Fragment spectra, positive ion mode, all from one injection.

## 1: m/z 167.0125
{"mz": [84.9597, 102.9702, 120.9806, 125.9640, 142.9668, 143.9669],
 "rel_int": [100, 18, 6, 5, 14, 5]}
Reads as inorganic or metal-containing ion. RT = 1.8 min

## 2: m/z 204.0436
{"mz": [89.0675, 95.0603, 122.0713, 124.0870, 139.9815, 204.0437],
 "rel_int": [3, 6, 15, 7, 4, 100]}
Ion C6H10N3O3S+, likely [M+H]+ of C6H9N3O3S; structure open. RT = 2.4 min.
Fragment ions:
  204.0437 C6H10N3O3S+ precursor
  124.0870 C6H10N3+ (SO3 lost)
  122.0713 C6H8N3+ (H2O3S lost)
  95.0603 C5H7N2+
Candidates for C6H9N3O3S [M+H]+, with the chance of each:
  (4-amino-2-methylpyrimidin-5-yl)methanesulfonic acid, Cc1ncc(CS(=O)(=O)O)c(N)n1 (5%)
  2,3,5-triaminobenzenesulfonic acid, Nc1cc(N)c(N)c(S(=O)(=O)O)c1 (4%)
  3,4,5-triaminobenzenesulfonic acid, Nc1cc(S(=O)(=O)O)cc(N)c1N (4%)
  2,4,5-triaminobenzenesulfonic acid, Nc1cc(N)c(S(=O)(=O)O)cc1N (3%)
  something else (84%)

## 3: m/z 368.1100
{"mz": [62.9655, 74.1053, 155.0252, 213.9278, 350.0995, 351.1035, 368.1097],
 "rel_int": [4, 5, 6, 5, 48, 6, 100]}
Tentative composition C18H19NNaO6+. RT = 3.7 min.
Fragment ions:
  368.1097 C18H19NNaO6+ precursor
  350.0995 C18H17NNaO5+ (H2O lost)

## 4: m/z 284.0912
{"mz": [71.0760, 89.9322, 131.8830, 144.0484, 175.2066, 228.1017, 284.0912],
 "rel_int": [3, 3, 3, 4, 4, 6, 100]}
Tentative composition C16H14NO4+. RT = 4.3 min

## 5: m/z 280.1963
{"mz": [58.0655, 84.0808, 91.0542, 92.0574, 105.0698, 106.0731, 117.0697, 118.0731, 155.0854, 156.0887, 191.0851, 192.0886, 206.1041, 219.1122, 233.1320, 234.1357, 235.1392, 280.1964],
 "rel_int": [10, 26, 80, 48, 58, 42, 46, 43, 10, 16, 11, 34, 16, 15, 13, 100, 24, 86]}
No annotation. RT = 4.4 min

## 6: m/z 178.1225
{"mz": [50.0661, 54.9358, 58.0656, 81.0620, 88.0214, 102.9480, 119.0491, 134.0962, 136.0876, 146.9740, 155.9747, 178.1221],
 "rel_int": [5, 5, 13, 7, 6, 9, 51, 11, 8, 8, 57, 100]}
Composition C11H16NO+; not identified further. RT = 4.9 min

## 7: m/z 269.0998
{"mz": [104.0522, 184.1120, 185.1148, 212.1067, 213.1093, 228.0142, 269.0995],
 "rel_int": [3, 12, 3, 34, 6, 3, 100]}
Ion C16H14NO3+, likely [M+H]+ of C16H13NO3; structure open. What was isolated is the M+1 isotope of that ion. RT = 5.6 min

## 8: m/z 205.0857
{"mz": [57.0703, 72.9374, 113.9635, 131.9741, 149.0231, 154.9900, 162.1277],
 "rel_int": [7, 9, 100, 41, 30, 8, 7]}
Composition C12H13O3+; not identified further. A better scan would help confirm this. Much of the strong signal is not assigned to this ion. RT = 6.7 min

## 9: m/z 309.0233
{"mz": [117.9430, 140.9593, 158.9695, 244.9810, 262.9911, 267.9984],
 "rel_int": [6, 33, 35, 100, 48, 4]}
Reads as inorganic or metal-containing ion. RT = 10.5 min

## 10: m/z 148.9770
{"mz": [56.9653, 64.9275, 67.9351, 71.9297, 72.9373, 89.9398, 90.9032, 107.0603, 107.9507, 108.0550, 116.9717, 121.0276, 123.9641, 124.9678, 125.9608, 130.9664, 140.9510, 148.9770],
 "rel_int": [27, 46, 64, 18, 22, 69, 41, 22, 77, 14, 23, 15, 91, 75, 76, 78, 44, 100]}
Reads as inorganic or metal-containing ion. RT = 12.0 min

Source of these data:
Species: Rattus
Instrument: Q Exactive
Preparation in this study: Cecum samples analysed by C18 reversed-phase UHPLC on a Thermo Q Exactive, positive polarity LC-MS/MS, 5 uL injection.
Run type: standard
Material: standard mix
Method: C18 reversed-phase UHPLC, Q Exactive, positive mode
Dataset: SEED - Rat Cecum
MassIVE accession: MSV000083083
